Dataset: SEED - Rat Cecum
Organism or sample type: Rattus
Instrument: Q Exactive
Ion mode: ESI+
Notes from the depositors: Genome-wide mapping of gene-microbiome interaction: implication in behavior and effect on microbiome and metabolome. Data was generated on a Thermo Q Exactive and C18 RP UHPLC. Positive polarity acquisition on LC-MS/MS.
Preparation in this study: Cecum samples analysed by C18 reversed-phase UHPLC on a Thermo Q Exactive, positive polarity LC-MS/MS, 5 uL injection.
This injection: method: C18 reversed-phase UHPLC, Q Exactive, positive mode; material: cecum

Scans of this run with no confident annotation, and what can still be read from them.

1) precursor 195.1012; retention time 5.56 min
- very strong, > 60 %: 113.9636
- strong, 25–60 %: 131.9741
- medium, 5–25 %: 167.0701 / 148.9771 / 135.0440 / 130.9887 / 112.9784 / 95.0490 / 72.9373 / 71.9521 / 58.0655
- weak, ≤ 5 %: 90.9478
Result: Ion C11H15O3+, likely [M+H]+ of C11H14O3; structure open. Some main peaks are unassigned, so the spectrum may be mixed.

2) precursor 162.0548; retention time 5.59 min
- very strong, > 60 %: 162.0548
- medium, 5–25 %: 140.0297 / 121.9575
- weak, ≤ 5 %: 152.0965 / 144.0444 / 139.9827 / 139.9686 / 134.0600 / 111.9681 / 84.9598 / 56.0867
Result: Tentative composition C9H8NO2+.

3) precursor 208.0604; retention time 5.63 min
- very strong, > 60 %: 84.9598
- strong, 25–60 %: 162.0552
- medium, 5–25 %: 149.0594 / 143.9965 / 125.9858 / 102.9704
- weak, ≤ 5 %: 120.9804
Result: Ion C10H10NO4+, likely [M+H]+ of C10H9NO4; structure open. Some main peaks are unassigned, so the spectrum may be mixed.

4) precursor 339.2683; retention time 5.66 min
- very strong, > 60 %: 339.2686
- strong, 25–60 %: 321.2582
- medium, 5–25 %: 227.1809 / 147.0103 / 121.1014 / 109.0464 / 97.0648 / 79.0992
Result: Tentative composition C24H35O+. (p = 0.66).
Peak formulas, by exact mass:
- 339.2686 C24H35O+ precursor
- 321.2582 C24H33+
- 121.1014 C9H13+
- 97.0648 C6H9O+
Ranked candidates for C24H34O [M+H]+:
- 0.16 CC12CCC3C(CCC4CC(=C5C=CC=C5)CCC43C)C1CCC2O
- 0.07 C=C1CCC2(C)CCC3C4C(C)CC5=CC(=O)CCC5(C)C4CCC132
- 0.07 C=CCC12CCC(C=C)CC1=CCC1C3CCCC(=O)C3(C)CCC12
- 0.70 something else

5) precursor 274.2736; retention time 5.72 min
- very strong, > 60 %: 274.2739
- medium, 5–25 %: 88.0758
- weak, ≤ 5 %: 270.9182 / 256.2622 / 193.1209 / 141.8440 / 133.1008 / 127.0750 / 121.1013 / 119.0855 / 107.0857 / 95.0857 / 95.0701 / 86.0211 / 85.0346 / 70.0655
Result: Composition C16H36NO2+; not identified further.

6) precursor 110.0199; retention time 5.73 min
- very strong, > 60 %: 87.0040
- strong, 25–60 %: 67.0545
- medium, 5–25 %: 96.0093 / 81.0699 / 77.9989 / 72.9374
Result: No confident formula. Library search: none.

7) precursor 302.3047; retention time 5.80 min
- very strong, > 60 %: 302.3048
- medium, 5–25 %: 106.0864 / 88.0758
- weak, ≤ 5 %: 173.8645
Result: Composition C18H40NO2+; not identified further. (p = 1.00).
Peak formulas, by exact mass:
- 302.3048 C18H40NO2+ precursor
- 106.0864 C4H12NO2+
- 88.0758 C4H10NO+
Ranked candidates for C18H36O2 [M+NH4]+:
- 0.30 stearic acid, CCCCCCCCCCCCCCCCCC(=O)O
- 0.70 something else

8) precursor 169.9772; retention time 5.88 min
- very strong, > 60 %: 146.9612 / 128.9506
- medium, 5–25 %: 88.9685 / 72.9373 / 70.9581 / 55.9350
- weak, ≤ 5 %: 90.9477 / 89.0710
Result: Likely inorganic or metal-containing ion. (p = 0.80)

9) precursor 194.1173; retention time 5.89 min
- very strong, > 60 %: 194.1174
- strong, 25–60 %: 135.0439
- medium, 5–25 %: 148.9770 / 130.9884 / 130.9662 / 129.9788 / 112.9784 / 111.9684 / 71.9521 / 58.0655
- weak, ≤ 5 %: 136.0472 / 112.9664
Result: Ion C11H16NO2+, likely [M]+ of C11H16NO2; structure open.

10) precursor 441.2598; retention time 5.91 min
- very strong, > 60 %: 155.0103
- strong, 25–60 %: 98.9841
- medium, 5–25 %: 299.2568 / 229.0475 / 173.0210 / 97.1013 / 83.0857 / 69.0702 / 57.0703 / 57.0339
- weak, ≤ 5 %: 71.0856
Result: A weak lead: LPG O-14:1, C20H41O8P, [M+H]+. (p = 0.64).
Peak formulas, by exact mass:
- 299.2568 C18H35O3+
- 229.0475 C6H14O7P+
- 173.0210 C3H10O6P+
- 155.0103 C3H8O5P+
- 98.9841 H4O4P+
- 97.1013 C7H13+
- 83.0857 C6H11+
- 71.0856 C5H11+
- 69.0702 C5H9+
- 57.0703 C4H9+
- 57.0339 C3H5O+

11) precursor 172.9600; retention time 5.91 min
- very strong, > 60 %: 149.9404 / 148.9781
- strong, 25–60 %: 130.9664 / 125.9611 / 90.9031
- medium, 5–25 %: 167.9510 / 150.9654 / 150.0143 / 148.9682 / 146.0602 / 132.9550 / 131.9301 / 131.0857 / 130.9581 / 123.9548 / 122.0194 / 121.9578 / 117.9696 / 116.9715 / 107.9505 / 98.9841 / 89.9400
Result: Likely inorganic or metal-containing ion. (p = 0.80)

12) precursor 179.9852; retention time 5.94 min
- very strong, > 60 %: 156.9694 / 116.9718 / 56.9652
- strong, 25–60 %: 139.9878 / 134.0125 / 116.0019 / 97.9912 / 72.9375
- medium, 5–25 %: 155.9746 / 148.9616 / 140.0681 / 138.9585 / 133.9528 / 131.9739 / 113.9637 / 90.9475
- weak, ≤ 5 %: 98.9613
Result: Likely inorganic or metal-containing ion. (p = 0.80)

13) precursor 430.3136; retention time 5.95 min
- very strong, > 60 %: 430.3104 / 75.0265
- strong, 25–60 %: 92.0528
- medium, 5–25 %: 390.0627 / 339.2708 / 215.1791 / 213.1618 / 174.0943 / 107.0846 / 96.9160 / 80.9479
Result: Tentative formulas, best first: C27H44NOS+ 0.63. If right, neutral C27H43NOS, [M+H]+. If C27H44NOS+: fragment formulas: 339.2708 C21H39OS+, 215.1791 C16H23+, 174.0943 C8H16NOS+, 107.0846 C8H11+, 92.0528 C3H10NS+, 75.0265 C3H7S+. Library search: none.

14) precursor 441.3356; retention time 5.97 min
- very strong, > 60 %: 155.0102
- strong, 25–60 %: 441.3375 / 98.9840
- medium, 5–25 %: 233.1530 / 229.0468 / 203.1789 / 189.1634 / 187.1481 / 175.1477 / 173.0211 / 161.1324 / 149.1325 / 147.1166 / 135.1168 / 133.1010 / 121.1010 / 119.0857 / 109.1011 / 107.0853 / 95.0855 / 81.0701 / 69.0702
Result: Composition C29H45O3+; not identified further. This scan alone may not settle the call.

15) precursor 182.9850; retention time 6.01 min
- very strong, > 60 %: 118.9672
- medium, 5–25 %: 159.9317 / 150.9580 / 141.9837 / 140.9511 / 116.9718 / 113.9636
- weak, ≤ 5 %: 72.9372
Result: Likely inorganic or metal-containing ion. (p = 0.80)

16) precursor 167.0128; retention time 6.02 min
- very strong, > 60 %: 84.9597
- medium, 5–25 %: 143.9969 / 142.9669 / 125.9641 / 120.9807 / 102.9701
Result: Likely inorganic or metal-containing ion. (p = 0.80)

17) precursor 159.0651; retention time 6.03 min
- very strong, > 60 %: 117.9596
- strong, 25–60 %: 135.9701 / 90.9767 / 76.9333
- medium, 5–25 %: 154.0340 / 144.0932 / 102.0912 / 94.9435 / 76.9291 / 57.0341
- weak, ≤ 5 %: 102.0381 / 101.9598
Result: Likely inorganic or metal-containing ion. (p = 0.80)

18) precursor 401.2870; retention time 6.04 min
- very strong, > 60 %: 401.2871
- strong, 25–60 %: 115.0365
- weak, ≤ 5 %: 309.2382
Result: Ion C20H42NaO6+, likely [M+Na]+ of C20H42O6; structure open. (p = 0.85).
Peak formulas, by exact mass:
- 401.2871 C20H42NaO6+ precursor
- 115.0365 C3H8NaO3+

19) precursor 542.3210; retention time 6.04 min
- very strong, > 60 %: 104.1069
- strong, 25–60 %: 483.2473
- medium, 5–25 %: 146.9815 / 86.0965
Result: Ion C26H50NNaO7P+, likely [M+Na]+ of C26H50NO7P; structure open. (p = 0.96).
Peak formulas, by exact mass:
- 483.2473 C23H41NaO7P+
- 146.9815 C2H5NaO4P+
- 104.1069 C5H14NO+
- 86.0965 C5H12N+

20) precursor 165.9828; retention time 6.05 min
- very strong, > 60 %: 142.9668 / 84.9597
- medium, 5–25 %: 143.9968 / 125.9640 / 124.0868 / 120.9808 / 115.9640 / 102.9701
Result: Likely inorganic or metal-containing ion. (p = 0.80)

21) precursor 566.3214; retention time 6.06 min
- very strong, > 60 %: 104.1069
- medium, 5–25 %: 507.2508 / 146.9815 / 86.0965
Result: A weak lead: LPC 20:4, C28H50NO7P, [M+Na]+. (p = 0.54).
Peak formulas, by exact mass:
- 146.9815 C2H5NaO4P+
- 104.1069 C5H14NO+
- 86.0965 C5H12N+

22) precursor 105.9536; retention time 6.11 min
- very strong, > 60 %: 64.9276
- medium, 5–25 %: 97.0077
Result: Likely inorganic or metal-containing ion. (p = 0.80)
